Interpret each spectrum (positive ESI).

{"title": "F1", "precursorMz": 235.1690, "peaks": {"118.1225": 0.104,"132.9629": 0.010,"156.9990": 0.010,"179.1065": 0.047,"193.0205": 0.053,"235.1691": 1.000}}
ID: Losses from the precursor: C4H8 to 179.1065. No confident formula. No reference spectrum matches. Retention 5403 s.

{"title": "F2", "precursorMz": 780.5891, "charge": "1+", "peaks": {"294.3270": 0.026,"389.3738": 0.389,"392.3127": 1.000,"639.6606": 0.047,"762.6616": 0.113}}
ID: Ion formula probably C45H83NO7P+. This scan alone may not settle the call. Retention 3690 s.

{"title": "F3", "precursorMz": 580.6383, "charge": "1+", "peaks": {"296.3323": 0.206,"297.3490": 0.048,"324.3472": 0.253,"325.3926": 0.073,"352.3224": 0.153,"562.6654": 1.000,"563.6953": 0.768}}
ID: Ion formula probably C39H82NO+. Retention 4523 s.

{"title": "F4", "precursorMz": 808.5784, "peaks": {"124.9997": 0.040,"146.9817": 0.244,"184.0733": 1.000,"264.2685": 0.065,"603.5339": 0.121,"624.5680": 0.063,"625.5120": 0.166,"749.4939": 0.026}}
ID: No confident formula. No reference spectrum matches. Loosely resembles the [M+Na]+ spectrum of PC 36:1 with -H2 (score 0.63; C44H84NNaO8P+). Retention 3651 s.

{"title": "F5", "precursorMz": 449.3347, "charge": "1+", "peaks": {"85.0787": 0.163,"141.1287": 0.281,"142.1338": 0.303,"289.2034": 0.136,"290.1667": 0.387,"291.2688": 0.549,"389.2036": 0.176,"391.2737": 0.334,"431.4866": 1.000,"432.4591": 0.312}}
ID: By mass alone: 142.1338 C7H16N3+. No confident formula. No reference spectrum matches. Retention 4589 s.

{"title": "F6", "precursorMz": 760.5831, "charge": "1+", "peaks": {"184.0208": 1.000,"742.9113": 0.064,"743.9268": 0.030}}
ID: Composition C42H83NO8P+; not identified further. Retention 4362 s.

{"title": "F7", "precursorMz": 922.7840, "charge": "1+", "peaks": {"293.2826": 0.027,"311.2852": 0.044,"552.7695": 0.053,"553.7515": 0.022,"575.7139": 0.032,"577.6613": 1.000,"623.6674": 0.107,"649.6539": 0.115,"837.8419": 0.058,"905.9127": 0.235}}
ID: Ion formula probably C59H104NO6+. Retention 4227 s.

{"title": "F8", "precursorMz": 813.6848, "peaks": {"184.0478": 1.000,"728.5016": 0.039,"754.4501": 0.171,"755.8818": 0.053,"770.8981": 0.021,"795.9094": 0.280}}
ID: Ion formula probably C47H94N2O6P+. This scan alone may not settle the call. Retention 5038 s.

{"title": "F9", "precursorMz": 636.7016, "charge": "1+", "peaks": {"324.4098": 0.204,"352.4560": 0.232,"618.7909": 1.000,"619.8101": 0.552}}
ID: Ion formula probably C43H90NO+. This scan alone may not settle the call. Retention 4634 s.

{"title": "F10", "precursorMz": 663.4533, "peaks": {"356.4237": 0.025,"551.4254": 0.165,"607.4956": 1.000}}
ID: Composition C42H64O4P+; not identified further. This scan alone may not settle the call. Some main peaks are unassigned, so the spectrum may be mixed. Retention 4332 s.

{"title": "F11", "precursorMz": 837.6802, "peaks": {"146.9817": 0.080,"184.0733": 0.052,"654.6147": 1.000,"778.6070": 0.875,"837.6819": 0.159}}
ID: Probably SM 42:1;O2, C47H95N2O6P, as [M+Na]+. (p = 0.80). Retention 4583 s.
Peak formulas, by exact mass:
- 837.6819 = C47H95N2NaO6P+ precursor
- 778.6070 = C44H86NNaO6P+ (loss of C3H9N)
- 654.6147 = C42H81NNaO2+ (loss of C5H14NO4P)
- 146.9817 = C2H5NaO4P+

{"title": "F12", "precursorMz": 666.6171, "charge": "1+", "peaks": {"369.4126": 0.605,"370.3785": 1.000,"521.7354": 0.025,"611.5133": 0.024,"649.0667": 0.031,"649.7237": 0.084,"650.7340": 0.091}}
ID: Composition C45H80NO2+; not identified further. This scan alone may not settle the call. Retention 4366 s.

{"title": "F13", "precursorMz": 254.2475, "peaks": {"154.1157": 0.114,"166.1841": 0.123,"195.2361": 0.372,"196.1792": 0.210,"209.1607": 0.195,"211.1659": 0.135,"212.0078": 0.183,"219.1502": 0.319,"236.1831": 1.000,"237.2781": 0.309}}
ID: Ion formula probably C16H32NO+. This scan alone may not settle the call. Some main peaks are unassigned, so the spectrum may be mixed. Retention 5387 s.

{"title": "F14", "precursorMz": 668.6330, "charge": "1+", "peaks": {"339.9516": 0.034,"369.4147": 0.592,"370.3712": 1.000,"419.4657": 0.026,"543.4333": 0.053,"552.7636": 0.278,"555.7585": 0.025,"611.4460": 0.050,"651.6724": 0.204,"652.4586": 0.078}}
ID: Composition C45H82NO2+; not identified further. This ion alone may not settle the call. Retention 4406 s.

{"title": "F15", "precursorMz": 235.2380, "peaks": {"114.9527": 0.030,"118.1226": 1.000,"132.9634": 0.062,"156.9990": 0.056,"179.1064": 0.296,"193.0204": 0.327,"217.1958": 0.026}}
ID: Ion formula probably C12H31N2O2+. This spectrum alone may not be enough to confirm it. (p = 0.81). Retention 4713 s.
Peak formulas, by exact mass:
- 118.1226 = C6H16NO+ (loss of C6H15NO)

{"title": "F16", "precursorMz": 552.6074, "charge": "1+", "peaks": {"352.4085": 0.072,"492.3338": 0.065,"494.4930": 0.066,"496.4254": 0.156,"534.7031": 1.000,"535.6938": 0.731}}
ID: Likely inorganic or metal-containing ion. (p = 0.80). Retention 4620 s.

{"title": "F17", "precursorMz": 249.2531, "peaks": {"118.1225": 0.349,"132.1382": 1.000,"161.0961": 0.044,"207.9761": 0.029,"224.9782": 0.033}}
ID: By mass alone: 132.1382 C7H18NO+, 118.1225 C6H16NO+. No confident formula. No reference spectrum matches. Retention 4636 s.

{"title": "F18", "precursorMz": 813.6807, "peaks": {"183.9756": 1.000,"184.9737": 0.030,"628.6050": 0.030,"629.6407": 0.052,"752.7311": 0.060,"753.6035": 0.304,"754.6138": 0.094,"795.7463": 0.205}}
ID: Ion formula probably C47H94N2O6P+. This scan alone may not settle the call. Retention 3813 s.

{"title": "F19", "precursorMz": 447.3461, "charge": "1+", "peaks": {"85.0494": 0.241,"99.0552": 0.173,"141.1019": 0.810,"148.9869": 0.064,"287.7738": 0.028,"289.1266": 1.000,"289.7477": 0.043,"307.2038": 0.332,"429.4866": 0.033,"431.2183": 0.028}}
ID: By mass alone: 141.1019 C7H13N2O+, 99.0552 C4H7N2O+. No confident formula. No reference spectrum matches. Retention 4192 s.

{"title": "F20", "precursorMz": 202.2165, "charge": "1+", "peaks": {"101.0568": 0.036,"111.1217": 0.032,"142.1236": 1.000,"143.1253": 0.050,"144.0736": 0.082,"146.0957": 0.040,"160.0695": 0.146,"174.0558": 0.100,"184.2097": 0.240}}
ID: Ion formula probably C12H28NO+. Some main peaks are unassigned, so the spectrum may be mixed. Retention 4909 s.

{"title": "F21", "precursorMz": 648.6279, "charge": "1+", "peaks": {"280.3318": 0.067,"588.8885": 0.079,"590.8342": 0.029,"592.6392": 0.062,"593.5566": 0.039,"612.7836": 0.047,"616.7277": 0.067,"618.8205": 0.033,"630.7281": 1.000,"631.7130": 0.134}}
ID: Likely inorganic or metal-containing ion. (p = 0.65). Retention 3917 s.

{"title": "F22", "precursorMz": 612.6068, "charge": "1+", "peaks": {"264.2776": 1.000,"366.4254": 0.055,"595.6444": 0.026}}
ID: Composition C42H78NO+; not identified further. This ion alone may not settle the call. Some main peaks are unassigned, so the spectrum may be mixed. Retention 3855 s.

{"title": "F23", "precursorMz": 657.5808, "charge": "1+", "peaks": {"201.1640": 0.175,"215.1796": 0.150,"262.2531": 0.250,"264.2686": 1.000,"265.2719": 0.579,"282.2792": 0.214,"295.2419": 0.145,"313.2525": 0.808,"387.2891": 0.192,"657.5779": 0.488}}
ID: No confident formula. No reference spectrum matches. Retention 3863 s.

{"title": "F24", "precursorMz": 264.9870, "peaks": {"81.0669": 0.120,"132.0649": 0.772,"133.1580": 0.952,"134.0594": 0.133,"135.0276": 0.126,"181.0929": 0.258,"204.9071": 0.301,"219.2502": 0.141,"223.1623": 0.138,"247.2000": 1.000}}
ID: No confident formula. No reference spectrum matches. Retention 5106 s.

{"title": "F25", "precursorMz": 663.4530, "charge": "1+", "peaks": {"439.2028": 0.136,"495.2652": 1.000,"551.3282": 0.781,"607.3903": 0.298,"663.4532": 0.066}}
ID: Likely Tris(2,4-di-tert-butylphenyl)phosphate, CC(C)(C)c1ccc(OP(=O)(Oc2ccc(C(C)(C)C)cc2C(C)(C)C)Oc2ccc(C(C)(C)C)cc2C(C)(C)C)c(C(C)(C)C)c1 (C42H63O4P, [M+H]+). Likely class: Organic phosphoric acids and derivatives. (p = 0.80). Retention 3681 s.
Chance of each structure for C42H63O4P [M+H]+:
- Tris(2,4-di-tert-butylphenyl)phosphate, CC(C)(C)c1ccc(OP(=O)(Oc2ccc(C(C)(C)C)cc2C(C)(C)C)Oc2ccc(C(C)(C)C)cc2C(C)(C)C)c(C(C)(C)C)c1 0.80
- tris(3,5-ditert-butylphenyl) phosphate, CC(C)(C)c1cc(OP(=O)(Oc2cc(C(C)(C)C)cc(C(C)(C)C)c2)Oc2cc(C(C)(C)C)cc(C(C)(C)C)c2)cc(C(C)(C)C)c1 0.04
- something else 0.16
Peak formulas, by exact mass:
- 663.4532 = C42H64O4P+ precursor
- 607.3903 = C38H56O4P+ (loss of C4H8)
- 551.3282 = C34H48O4P+ (loss of C8H16)
- 495.2652 = C30H40O4P+ (loss of C12H24)
- 439.2028 = C26H32O4P+

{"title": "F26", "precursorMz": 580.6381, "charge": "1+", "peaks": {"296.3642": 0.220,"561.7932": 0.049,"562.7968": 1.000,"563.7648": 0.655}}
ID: Likely inorganic or metal-containing ion. This scan alone may not settle the call. (p = 0.78). Retention 4264 s.

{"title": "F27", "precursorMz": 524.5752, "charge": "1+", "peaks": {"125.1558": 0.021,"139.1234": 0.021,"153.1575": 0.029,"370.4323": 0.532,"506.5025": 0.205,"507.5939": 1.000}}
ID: Likely inorganic or metal-containing ion. (p = 0.80). Retention 3969 s.

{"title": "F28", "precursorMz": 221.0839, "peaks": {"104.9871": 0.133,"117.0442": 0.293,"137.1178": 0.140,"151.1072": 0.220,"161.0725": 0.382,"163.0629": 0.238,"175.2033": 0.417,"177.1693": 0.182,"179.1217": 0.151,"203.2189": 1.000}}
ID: By mass alone: 117.0442 C7H5N2+. No confident formula. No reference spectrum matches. Retention 3738 s.

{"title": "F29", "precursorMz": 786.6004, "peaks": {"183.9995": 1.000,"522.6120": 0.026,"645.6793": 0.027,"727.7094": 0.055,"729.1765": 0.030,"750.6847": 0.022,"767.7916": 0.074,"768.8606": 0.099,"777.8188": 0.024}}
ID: Ion formula probably C44H85NO8P+. Likely class: Glycerophospholipids. (p = 0.77). Retention 4494 s.
Peak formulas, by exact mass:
- 183.9995 = C3H7NO6P+

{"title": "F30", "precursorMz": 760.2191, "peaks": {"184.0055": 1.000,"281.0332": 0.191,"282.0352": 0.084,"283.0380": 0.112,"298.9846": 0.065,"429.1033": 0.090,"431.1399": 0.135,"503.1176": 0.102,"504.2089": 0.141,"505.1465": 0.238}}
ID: Likely siloxane background ion. This scan alone may not settle the call. (p = 0.93). Retention 3831 s.

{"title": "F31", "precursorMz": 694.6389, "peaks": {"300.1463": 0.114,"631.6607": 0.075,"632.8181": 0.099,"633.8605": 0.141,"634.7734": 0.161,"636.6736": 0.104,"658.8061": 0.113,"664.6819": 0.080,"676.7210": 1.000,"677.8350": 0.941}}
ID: Likely inorganic or metal-containing ion. (p = 0.65). Retention 4386 s.

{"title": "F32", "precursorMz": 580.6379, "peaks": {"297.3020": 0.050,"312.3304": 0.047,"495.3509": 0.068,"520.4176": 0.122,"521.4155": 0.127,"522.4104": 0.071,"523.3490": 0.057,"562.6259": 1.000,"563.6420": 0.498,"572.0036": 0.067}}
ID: Ion formula probably C39H82NO+. (p = 0.83). Retention 5047 s.
Peak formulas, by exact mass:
- 562.6259 = C39H80N+ (loss of H2O)

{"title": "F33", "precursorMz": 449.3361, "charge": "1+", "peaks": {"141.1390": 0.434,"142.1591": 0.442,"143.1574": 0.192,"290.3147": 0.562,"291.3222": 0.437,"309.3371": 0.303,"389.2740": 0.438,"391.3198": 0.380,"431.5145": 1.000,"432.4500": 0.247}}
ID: By mass alone: 142.1591 C9H20N+, 141.1390 C8H17N2+. No confident formula. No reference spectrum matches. Retention 4959 s.

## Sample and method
Organism or sample type: Homo sapiens
MS platform: LTQ Orbitrap Velos
Material: primary lung fibroblasts
Treatment: icMERS-CoV infection
Time: 24 h
Method: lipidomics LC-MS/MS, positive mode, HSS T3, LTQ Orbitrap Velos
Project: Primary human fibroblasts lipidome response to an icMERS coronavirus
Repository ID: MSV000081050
